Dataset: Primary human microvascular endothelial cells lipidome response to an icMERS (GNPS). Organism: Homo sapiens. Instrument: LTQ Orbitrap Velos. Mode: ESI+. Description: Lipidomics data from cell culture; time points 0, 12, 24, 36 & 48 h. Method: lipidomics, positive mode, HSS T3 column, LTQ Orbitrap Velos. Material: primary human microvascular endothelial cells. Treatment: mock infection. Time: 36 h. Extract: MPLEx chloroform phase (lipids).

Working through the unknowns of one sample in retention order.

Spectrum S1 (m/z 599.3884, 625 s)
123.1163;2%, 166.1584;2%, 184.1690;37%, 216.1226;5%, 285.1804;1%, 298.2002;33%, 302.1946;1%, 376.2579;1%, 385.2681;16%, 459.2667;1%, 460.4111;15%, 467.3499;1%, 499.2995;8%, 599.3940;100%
Small ions: 166.1584 C11H20N+. Candidate ion formulas, none certain: C31H55N2O9+, score 0.32.

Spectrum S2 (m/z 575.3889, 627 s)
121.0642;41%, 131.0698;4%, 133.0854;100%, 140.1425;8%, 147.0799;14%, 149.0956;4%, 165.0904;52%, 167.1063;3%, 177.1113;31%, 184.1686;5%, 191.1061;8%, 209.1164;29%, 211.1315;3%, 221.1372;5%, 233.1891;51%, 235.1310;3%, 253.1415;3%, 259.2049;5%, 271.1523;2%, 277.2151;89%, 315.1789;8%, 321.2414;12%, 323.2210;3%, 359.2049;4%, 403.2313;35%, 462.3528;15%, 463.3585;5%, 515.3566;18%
Small ions: 140.1425 C9H18N+, 133.0854 C6H13O3+. Candidate ion formulas, none certain: C29H55N2O9+, score 0.18.

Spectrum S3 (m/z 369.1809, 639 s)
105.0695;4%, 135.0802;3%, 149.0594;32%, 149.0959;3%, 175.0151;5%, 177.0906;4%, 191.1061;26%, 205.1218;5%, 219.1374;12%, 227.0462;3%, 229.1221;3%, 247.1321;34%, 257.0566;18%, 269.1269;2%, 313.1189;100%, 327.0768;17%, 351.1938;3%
Precursor loses C4H8 to 313.1189. Candidate ion formulas, none certain: C19H30O5P+, score 0.63. Top candidate: [M+H]+ of C19H29O5P.

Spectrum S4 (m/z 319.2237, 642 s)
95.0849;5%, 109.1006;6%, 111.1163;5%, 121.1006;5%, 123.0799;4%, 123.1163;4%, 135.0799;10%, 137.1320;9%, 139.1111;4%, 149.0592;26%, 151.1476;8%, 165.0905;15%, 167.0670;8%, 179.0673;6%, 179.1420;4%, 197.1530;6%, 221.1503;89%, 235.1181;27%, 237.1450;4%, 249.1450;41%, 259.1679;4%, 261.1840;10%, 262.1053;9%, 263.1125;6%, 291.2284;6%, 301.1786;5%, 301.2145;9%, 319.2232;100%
Ion formula probably C18H32NaO3+. A better scan would help confirm this. Confidence 0.69.

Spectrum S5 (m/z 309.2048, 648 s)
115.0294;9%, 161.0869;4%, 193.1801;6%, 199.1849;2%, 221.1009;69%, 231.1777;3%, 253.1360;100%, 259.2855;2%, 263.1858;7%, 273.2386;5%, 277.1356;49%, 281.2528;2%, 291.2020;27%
Ion formula C18H29O4+; adduct and structure open. A better scan would help confirm this. Much of the strong signal is not assigned to this ion.

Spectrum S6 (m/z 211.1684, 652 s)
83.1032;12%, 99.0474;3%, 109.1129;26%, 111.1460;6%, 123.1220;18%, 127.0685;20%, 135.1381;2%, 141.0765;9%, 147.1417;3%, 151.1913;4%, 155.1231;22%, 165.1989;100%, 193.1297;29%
Ion formula probably C13H23O2+. A better scan would help confirm this. Much of the strong signal is not assigned to this ion.

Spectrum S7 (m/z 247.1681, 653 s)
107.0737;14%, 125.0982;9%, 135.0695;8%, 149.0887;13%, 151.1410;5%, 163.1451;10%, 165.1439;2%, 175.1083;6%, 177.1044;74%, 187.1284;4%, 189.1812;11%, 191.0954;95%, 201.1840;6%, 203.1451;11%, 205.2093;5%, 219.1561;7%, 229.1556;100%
Ion formula C16H23O2+; adduct and structure open. A better scan would help confirm this. Much of the strong signal is not assigned to this ion.

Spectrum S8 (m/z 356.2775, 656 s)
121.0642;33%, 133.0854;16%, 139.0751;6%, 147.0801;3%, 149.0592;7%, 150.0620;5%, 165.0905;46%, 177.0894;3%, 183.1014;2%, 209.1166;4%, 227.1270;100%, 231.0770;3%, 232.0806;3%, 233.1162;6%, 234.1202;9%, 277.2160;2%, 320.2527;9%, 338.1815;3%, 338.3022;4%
Tentatively CC(C)(C)CC(C)(C)c1ccc(OCCOCCOCCO)cc1 (C20H34O4, [M+NH4]+). Class: Benzene and substituted derivatives. Confidence 0.51.
Ranked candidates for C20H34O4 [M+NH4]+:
CC(C)(C)CC(C)(C)c1ccc(OCCOCCOCCO)cc1, p=51%
CCCCCC(C)(C)c1ccc(OCCOCCOCCO)cc1, p=6%
something else, p=43%
